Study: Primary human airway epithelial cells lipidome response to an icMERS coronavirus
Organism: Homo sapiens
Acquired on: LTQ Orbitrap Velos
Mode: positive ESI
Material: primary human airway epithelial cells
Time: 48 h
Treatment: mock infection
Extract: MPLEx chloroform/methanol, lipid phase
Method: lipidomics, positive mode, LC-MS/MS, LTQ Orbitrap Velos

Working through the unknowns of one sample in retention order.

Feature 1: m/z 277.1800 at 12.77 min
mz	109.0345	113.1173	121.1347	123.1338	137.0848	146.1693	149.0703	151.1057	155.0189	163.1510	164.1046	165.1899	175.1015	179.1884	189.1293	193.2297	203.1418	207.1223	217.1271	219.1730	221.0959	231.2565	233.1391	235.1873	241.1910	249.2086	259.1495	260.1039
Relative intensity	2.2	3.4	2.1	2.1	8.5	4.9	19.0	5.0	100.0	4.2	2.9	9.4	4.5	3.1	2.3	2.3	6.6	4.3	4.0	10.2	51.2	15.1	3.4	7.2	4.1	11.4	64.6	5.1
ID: Composition C17H25O3+; not identified further. A better scan would help confirm this. Some main peaks are unassigned, so the spectrum may be mixed.

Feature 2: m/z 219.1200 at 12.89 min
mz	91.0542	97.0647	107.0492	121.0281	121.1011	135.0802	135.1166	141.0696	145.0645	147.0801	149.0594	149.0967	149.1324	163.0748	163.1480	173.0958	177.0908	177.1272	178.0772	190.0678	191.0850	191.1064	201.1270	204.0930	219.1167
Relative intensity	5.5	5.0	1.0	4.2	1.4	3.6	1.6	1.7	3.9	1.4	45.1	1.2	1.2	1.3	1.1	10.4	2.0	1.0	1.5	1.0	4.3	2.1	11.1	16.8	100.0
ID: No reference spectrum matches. Formula: undetermined. Fragments with one fitting formula: 91.0542 C7H7+.

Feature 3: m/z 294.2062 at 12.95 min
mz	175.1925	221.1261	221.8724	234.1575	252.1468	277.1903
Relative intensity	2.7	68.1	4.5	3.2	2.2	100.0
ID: Composition C17H28NO3+; not identified further. A better scan would help confirm this. Some main peaks are unassigned, so the spectrum may be mixed.
